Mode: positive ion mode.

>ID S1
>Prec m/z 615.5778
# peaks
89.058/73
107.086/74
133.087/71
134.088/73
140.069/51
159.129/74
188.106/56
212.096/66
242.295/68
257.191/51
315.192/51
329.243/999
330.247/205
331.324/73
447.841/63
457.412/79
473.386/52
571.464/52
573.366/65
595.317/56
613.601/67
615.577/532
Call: Fragments with one fitting formula: 107.086 C8H11+, 89.058 C4H9O2+. Retention time: 9.7 min.

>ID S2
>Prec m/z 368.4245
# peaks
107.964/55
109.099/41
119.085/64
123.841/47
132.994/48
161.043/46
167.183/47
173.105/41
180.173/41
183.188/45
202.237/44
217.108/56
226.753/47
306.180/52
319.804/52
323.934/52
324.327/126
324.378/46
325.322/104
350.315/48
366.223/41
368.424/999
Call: Ion formula probably C25H54N+. This scan alone may not settle the call. Retention time: 9.9 min.

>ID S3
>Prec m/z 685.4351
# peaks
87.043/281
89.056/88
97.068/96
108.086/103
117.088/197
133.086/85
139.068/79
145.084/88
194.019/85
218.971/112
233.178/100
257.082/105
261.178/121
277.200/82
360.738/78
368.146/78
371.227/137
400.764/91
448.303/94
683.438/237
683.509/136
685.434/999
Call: The ion is C42H63NaO4P+. This ion alone may not settle the call. Retention time: 10.0 min.

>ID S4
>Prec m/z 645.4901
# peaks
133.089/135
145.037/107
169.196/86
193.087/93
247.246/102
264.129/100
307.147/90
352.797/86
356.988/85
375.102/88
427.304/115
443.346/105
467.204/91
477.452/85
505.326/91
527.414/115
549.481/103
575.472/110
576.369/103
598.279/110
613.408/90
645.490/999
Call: Ion formula probably C34H70NaO9+. This ion alone may not settle the call. Retention time: 10.0 min.

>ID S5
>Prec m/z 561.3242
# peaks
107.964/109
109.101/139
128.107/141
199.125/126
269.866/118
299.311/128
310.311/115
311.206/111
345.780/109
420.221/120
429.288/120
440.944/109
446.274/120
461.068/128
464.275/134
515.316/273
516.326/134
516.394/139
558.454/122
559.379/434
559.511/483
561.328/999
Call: Neutral losses: CH2O2 to 515.316. Fragments with one fitting formula: 109.101 C8H13+. Retention time: 10.3 min.

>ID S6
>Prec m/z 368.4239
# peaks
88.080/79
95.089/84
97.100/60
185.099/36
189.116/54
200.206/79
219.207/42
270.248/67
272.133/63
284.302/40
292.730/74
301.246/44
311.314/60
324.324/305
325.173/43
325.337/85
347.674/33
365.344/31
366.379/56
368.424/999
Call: Ion formula probably C25H54N+. This scan alone may not settle the call. Retention time: 10.4 min.

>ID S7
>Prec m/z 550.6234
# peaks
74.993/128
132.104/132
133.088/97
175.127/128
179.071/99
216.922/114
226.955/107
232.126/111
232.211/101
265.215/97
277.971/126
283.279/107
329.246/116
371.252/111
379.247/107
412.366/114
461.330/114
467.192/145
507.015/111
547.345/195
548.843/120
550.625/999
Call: Ion formula probably C38H80N+. This scan alone may not settle the call. Some main peaks are unassigned, so the spectrum may be mixed. Retention time: 10.5 min.

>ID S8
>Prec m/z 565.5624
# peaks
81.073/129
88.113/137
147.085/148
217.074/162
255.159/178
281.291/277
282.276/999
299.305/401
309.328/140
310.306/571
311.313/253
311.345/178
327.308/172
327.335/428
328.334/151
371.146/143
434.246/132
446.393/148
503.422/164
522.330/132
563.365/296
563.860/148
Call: The ion is C36H73N2O2+. This scan alone may not settle the call. Some main peaks are unassigned, so the spectrum may be mixed. Retention time: 10.5 min.

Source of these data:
Instrument: maXis
This injection: run type: blank
Title: CF Strains Todd Hewitt Agar
